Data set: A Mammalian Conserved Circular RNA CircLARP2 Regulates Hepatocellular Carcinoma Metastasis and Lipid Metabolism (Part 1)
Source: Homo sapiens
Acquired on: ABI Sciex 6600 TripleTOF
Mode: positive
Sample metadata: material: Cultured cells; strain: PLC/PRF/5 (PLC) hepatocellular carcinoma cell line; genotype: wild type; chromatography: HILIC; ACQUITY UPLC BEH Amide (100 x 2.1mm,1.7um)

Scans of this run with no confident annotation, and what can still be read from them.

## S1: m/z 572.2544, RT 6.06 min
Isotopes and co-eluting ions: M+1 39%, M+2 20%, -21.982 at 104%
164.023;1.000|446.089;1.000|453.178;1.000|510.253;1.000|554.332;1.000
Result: Ion C22H39N5NaO11+, likely [M+Na]+ of C22H39N5O11; structure open. This ion alone may not settle the call.

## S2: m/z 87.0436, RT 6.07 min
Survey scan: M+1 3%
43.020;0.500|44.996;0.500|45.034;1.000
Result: Ion C4H7O2+, likely [M+H]+ of C4H6O2; structure open.
Chance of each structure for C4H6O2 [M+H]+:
  beta-Butyrolactone, CC1CC(=O)O1, p=0.11
  Crotonic acid, CC=CC(=O)O, p=0.07
  CC(=O)C(C)=O, p=0.03
  Vinyl acetate, C=COC(C)=O, p=0.03
  none of these, p=0.76

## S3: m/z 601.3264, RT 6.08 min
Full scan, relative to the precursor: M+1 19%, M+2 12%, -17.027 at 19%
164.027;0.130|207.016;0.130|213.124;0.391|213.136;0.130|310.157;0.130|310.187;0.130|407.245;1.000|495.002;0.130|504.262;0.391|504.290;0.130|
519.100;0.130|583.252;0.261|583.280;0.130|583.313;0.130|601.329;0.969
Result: Tentative formulas, best first: C36H45N2O6+, score 0.16. Mass differences fit H2O to 583.313.

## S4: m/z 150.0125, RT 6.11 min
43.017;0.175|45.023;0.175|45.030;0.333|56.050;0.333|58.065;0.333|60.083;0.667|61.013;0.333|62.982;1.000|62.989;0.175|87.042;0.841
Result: No confident match or formula.

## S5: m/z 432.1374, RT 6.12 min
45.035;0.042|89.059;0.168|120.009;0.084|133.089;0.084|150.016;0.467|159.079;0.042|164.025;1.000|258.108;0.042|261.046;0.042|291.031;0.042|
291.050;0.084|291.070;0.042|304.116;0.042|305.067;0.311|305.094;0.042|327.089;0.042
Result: Tentative composition C15H27KN3O9+. This ion alone may not settle the call. The spectrum may be mixed.

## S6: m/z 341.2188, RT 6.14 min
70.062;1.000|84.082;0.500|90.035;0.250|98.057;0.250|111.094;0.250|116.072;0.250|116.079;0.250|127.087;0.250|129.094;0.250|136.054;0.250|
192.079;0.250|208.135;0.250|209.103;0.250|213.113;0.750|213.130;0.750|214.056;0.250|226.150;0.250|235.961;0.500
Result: Tentative composition C16H29N4O4+. This scan alone may not settle the call.

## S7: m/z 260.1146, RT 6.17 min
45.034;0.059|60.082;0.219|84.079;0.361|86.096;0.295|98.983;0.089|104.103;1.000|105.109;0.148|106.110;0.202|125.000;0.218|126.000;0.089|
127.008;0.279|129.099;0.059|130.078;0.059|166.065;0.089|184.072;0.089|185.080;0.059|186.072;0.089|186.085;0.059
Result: Fragments with one fitting formula: 86.096 C5H12N+, 60.082 C3H10N+, 45.034 C2H5O+. The spectrum may be mixed.

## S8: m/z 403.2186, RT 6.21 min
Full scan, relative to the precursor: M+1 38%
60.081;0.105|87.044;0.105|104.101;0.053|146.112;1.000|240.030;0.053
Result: Fragments with one fitting formula: 87.044 C4H7O2+, 60.081 C3H10N+.

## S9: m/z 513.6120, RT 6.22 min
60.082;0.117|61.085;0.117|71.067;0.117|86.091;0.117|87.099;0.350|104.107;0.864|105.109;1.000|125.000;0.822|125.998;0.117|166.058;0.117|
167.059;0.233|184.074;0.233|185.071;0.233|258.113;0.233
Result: Fragments with one fitting formula: 104.107 C5H14NO+, 60.082 C3H10N+.

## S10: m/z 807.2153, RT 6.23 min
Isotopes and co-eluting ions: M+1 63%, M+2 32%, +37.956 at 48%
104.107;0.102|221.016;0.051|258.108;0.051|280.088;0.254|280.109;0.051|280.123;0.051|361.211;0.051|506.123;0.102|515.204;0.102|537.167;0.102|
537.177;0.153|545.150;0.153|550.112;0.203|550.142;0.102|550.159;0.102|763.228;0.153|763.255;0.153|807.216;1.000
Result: Mass differences fit CO2 to 763.228. Fragments with one fitting formula: 104.107 C5H14NO+.

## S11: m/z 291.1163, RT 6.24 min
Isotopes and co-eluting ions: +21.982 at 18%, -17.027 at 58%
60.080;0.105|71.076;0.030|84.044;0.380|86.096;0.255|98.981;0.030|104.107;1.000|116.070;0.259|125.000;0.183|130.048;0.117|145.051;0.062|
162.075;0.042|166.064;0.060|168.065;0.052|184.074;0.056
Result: Ion C11H19N2O7+, likely [M+H]+ of C11H18N2O7; structure open. This scan alone may not settle the call.
Chance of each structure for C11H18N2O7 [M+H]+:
  COC(=O)CCC(NC(=O)CCC(N)C(=O)O)C(=O)O (in silico), p=0.17
  COC(=O)C(N)CCC(=O)NC(CCC(=O)O)C(=O)O, p=0.03
  none of these, p=0.80

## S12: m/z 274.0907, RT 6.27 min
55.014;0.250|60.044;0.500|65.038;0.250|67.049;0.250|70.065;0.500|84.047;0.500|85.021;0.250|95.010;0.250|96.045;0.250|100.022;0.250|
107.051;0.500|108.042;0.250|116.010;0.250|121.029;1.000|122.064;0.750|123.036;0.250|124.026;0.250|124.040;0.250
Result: Fragments with one fitting formula: 96.045 C5H6NO+, 70.065 C4H8N+, 60.044 C2H6NO+.

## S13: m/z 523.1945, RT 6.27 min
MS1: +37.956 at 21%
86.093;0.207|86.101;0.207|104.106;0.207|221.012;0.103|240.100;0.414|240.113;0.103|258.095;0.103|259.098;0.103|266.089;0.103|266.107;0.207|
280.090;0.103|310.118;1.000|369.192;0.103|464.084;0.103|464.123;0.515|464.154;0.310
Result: Mass differences fit C3H9N to 464.123. Fragments with one fitting formula: 104.106 C5H14NO+.

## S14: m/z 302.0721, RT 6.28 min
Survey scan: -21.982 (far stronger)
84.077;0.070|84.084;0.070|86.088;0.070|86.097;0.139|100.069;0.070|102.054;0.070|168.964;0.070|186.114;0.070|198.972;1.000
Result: Fragments with one fitting formula: 102.054 C4H8NO2+, 86.097 C5H12N+.

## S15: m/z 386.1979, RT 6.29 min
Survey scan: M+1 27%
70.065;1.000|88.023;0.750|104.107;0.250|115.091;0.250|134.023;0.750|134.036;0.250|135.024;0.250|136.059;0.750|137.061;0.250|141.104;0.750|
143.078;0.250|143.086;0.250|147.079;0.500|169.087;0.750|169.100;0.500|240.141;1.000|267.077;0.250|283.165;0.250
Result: Mass differences fit C6H10O4 to 240.141. Fragments with one fitting formula: 143.086 C11H11+, 104.107 C5H14NO+, 70.065 C4H8N+.

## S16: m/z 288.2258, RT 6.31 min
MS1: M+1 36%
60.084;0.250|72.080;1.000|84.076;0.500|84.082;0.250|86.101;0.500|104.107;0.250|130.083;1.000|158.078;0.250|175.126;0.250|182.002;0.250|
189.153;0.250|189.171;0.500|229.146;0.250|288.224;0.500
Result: Fragments with one fitting formula: 104.107 C5H14NO+, 84.082 C5H10N+, 72.080 C4H10N+.

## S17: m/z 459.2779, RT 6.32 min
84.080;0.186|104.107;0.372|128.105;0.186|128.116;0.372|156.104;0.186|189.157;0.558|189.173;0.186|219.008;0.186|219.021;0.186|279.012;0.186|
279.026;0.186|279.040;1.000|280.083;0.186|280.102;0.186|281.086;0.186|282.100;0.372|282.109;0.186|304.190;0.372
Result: Fragments with one fitting formula: 104.107 C5H14NO+, 84.080 C5H10N+.

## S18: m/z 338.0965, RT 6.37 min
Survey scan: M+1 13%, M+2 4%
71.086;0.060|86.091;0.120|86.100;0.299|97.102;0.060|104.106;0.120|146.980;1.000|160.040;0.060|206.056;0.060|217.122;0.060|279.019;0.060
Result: Tentative formulas, best first: C14H16N3O7+, score 0.27. Fragments with one fitting formula: 104.106 C5H14NO+, 97.102 C7H13+, 71.086 C5H11+.

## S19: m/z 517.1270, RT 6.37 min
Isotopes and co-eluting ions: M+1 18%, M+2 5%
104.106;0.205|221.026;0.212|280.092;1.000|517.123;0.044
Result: Tentative formulas, best first: C24H25N2O9S+, score 0.08. Fragments with one fitting formula: 104.106 C5H14NO+.

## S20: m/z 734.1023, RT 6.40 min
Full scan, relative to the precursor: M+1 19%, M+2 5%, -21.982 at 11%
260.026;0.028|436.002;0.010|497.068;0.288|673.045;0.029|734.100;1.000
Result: Tentative formulas, best first: C27H28NO23+, score 0.25; C38H25NO13P+, score 0.18.

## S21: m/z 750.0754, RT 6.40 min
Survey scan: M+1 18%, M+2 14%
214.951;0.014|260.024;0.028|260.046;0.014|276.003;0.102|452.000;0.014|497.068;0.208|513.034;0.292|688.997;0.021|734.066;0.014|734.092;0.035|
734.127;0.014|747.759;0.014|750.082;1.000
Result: Tentative formulas, best first: C27H30NO20P2+, score 0.26.

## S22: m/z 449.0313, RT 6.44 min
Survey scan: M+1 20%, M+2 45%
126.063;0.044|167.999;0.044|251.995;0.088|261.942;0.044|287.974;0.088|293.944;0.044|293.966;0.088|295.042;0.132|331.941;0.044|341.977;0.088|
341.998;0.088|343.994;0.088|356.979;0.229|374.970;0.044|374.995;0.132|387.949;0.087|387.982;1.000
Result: Reads as inorganic or metal-containing ion.

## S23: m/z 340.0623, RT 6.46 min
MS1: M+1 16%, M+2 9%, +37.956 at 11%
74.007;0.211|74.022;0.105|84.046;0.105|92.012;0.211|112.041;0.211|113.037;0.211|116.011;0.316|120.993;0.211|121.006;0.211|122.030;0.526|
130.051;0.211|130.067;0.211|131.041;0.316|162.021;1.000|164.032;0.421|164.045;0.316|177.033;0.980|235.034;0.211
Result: Mass differences fit C6H8O6 to 164.032. Fragments with one fitting formula: 84.046 C4H6NO+.

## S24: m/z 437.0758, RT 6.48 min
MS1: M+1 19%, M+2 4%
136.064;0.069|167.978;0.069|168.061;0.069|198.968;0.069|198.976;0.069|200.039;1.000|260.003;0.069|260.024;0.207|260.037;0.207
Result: Tentative formulas, best first: C17H17N4O8S+, score 0.26; C11H18N4NaO13+, score 0.09.

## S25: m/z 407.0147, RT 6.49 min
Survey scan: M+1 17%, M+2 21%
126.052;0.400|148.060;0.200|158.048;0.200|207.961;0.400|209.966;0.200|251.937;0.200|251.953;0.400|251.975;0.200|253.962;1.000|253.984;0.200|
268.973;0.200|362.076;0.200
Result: Reads as inorganic or metal-containing ion.
